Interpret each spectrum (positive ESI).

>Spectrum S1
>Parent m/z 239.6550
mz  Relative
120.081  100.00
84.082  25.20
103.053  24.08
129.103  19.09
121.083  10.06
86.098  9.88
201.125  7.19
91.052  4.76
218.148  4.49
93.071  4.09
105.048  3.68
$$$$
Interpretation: No annotation. RT 115 s.

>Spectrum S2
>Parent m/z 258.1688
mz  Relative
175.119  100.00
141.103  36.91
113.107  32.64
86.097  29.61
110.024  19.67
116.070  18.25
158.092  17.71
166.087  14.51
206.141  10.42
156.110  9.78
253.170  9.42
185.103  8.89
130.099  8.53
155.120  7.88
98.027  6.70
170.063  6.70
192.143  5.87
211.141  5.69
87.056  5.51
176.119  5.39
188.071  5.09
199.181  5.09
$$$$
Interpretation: Fragments with one fitting formula: 116.070 C5H10NO2+, 113.107 C6H13N2+, 86.097 C5H12N+. RT 120 s.

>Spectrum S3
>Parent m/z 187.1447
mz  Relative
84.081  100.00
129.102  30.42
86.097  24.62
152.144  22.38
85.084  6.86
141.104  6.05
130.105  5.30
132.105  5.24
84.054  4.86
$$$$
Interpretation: Best ion formula, uncertain: C9H19N2O2+. The call may need more than this one scan. RT 135 s.
Peak assignments: 84.081 = C5H10N+; 86.097 = C5H12N+

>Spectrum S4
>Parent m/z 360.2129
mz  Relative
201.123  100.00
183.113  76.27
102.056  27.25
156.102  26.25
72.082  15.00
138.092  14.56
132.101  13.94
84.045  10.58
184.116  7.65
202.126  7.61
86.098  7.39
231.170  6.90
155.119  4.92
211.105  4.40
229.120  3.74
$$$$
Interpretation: [M+H]+ of C16H29N3O6; a weak lead is Glu-Val-Leu, CC(C)CC(NC(=O)C(NC(=O)C(N)CCC(=O)O)C(C)C)C(=O)O or something close to it. RT 157 s.
Possible structures for C16H29N3O6 [M+H]+ (probability): Glu-Val-Leu, CC(C)CC(NC(=O)C(NC(=O)C(N)CCC(=O)O)C(C)C)C(=O)O, p=32%; Glu-Val-Ile, CCC(C)C(NC(=O)C(NC(=O)C(N)CCC(=O)O)C(C)C)C(=O)O, p=11%; other, p=57%
Peak assignments: 72.082 = C4H10N+; 84.045 = C4H6NO+; 102.056 = C4H8NO2+; 138.092 = C8H12NO+; 155.119 = C8H15N2O+; 156.102 = C8H14NO2+; 183.113 = C9H15N2O2+; 201.123 = C9H17N2O3+; 231.170 = C11H23N2O3+

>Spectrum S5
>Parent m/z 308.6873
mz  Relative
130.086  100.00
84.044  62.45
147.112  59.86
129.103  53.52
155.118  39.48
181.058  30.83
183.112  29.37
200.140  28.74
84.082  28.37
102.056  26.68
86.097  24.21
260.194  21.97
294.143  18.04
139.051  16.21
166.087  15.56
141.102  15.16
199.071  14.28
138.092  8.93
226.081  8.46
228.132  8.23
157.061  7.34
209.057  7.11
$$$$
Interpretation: Fragments with one fitting formula: 86.097 C5H12N+, 84.044 C4H6NO+. RT 158 s.

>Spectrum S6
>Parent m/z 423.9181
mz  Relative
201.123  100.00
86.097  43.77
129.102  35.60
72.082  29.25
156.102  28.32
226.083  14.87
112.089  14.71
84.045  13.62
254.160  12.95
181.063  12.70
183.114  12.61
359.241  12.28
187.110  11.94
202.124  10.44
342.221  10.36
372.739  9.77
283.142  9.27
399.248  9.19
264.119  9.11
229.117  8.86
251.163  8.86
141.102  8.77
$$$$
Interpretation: Fragments with one fitting formula: 156.102 C8H14NO2+, 141.102 C7H13N2O+, 84.045 C4H6NO+. RT 166 s.

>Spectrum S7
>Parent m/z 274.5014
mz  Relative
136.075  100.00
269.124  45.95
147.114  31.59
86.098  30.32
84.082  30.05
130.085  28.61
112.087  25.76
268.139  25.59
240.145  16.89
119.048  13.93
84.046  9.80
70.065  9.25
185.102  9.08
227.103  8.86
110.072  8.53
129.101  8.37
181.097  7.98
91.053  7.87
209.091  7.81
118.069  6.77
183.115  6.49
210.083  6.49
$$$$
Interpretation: Fragments with one fitting formula: 70.065 C4H8N+. RT 171 s.

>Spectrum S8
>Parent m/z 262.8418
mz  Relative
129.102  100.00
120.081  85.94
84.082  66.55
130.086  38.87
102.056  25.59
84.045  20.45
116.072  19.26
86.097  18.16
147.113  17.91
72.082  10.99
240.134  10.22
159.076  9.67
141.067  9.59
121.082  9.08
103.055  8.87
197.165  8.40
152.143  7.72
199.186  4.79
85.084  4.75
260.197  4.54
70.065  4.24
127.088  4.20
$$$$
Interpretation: Unassigned. RT 172 s.

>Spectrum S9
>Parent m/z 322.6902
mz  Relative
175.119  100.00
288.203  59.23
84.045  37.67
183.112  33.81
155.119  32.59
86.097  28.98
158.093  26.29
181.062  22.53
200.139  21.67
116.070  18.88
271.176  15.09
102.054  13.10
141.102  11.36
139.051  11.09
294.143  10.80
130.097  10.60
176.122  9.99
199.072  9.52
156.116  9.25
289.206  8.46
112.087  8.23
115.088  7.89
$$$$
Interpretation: Fragments with one fitting formula: 116.070 C5H10NO2+, 112.087 C5H10N3+, 102.054 C4H8NO2+, 86.097 C5H12N+. RT 176 s.

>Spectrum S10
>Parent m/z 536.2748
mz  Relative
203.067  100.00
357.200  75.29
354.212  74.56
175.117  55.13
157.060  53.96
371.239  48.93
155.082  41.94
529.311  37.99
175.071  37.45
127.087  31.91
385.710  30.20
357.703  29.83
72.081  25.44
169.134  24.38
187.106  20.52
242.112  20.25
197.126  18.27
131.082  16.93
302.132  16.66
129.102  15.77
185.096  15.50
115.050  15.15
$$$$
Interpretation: Fragments with one fitting formula: 169.134 C9H17N2O+, 155.082 C7H11N2O2+, 131.082 C5H11N2O2+, 127.087 C6H11N2O+, 115.050 C4H7N2O2+, 72.081 C4H10N+. RT 177 s.

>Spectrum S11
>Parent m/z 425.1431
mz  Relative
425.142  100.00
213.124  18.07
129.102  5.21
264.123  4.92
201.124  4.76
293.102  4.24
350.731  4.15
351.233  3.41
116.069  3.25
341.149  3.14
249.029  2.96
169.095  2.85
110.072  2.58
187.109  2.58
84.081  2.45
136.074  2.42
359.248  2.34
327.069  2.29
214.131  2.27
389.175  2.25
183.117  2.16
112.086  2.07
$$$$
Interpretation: Mass differences fit C5H8O4 to 293.102. Fragments with one fitting formula: 84.081 C5H10N+. RT 181 s.

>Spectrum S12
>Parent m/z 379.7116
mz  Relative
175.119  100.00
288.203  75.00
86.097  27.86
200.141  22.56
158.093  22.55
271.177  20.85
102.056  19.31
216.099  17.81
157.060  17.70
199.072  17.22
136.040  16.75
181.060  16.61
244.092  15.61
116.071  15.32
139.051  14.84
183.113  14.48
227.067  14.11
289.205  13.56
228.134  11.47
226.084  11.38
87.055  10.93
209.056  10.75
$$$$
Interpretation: Fragments with one fitting formula: 158.093 C6H12N3O2+, 116.071 C5H10NO2+, 102.056 C4H8NO2+. RT 181 s.

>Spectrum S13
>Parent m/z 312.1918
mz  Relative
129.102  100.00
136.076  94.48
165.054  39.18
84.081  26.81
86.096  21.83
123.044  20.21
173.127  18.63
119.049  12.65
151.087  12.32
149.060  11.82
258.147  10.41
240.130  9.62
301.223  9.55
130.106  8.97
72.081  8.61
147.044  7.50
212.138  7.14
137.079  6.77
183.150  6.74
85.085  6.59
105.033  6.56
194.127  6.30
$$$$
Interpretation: Best ion formula, uncertain: C15H26N3O4+. RT 182 s.
Possible structures for C15H22N2O4 [M+NH4]+ (probability): 2-(6-aminohexanoylamino)-3-(4-hydroxyphenyl)propanoic acid, NCCCCCC(=O)NC(Cc1ccc(O)cc1)C(=O)O, p=8%; Ile-Tyr, CCC(C)C(N)C(=O)NC(Cc1ccc(O)cc1)C(=O)O, p=4%; H-Leu-Tyr-OH, CC(C)CC(N)C(=O)NC(Cc1ccc(O)cc1)C(=O)O, p=4%; other, p=84%
Peak assignments: 72.081 = C4H10N+; 84.081 = C5H10N+; 86.096 = C5H12N+; 105.033 = C7H5O+; 119.049 = C8H7O+; 123.044 = C7H7O2+; 136.076 = C8H10NO+; 147.044 = C9H7O2+; 149.060 = C9H9O2+; 151.087 = C8H11N2O+; 165.054 = C9H9O3+; 183.150 = C10H19N2O+

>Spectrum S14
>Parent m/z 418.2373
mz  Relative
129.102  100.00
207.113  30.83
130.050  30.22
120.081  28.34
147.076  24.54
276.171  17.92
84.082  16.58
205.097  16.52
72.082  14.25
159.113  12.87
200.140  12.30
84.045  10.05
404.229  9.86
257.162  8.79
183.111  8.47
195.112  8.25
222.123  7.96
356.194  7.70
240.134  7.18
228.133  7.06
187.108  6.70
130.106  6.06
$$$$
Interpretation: Fragments with one fitting formula: 147.076 C5H11N2O3+, 130.050 C5H8NO3+. RT 189 s.

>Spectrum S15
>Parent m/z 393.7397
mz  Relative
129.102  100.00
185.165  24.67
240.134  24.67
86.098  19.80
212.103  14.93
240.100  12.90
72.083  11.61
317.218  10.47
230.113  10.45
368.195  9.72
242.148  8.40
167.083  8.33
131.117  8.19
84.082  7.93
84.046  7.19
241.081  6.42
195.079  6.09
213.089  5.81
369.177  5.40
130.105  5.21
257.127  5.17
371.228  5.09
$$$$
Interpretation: Fragments with one fitting formula: 84.082 C5H10N+. RT 189 s.

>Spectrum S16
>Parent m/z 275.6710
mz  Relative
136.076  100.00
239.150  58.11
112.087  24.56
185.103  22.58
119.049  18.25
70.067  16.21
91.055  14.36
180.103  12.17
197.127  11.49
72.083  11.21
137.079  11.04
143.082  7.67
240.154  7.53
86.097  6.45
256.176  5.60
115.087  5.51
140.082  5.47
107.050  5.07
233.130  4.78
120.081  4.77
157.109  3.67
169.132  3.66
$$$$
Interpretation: Not annotated. RT 192 s.

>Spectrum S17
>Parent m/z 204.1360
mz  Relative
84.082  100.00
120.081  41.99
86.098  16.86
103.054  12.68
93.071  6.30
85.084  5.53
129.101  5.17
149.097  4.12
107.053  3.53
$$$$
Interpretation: Fragments with one fitting formula: 93.071 C7H9+. RT 192 s.

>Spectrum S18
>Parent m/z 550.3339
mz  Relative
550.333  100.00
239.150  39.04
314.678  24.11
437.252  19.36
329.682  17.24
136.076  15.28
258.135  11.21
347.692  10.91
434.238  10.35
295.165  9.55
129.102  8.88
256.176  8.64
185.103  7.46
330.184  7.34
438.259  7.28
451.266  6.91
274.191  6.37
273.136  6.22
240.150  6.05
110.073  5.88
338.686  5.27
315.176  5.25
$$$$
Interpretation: Fragments with one fitting formula: 136.076 C8H10NO+. RT 193 s.

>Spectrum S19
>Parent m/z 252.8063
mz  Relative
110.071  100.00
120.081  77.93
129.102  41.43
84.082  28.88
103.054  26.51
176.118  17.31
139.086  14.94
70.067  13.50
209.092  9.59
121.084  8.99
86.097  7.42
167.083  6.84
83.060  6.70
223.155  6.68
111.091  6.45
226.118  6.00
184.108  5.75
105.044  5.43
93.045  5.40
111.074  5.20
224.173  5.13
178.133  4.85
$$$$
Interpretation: Not annotated. RT 194 s.

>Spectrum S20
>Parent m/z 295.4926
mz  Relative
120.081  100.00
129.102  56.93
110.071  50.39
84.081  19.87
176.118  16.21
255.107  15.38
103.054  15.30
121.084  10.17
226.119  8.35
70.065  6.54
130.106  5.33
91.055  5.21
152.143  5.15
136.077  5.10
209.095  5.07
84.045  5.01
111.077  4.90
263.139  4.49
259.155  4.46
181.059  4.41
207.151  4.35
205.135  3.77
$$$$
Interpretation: Fragments with one fitting formula: 91.055 C7H7+, 84.081 C5H10N+, 84.045 C4H6NO+, 70.065 C4H8N+. RT 194 s.

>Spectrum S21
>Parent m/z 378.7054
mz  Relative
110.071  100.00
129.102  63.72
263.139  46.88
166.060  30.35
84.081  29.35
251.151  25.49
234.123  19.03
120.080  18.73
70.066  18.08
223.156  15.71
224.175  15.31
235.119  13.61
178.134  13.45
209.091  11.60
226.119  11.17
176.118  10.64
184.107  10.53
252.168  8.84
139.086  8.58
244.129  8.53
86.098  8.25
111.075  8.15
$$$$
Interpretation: Fragments with one fitting formula: 110.071 C5H8N3+, 84.081 C5H10N+. RT 195 s.

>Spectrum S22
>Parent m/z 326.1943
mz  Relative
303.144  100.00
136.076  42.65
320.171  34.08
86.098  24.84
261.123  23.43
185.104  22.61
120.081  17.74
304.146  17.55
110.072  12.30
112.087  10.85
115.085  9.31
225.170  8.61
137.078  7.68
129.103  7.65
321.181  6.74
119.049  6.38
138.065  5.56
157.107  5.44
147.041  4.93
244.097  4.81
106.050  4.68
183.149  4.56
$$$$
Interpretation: Fragments with one fitting formula: 112.087 C5H10N3+. RT 197 s.

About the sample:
Source given for the study: food metagenome
Instrument: maXis
Preparation in this study: Standard ethanol extraction; C18 reversed-phase UHPLC; Bruker maXis Impact Q-TOF, positive polarity LC-MS/MS.
Study design: Global FoodOmics survey of metabolites in many fruits and vegetables, extracted with ethanol. Each run is a different food item, with no experimental treatment groups, plus blanks and a standard mix.
Material: plant
Method: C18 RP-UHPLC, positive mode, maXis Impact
Extract: ethanol
Dataset: GFOP - Food - Plate12 fruit vegetable
Keywords: Global FoodOmics, food, fruit, vegetable, GFOP, metabolome
Accession: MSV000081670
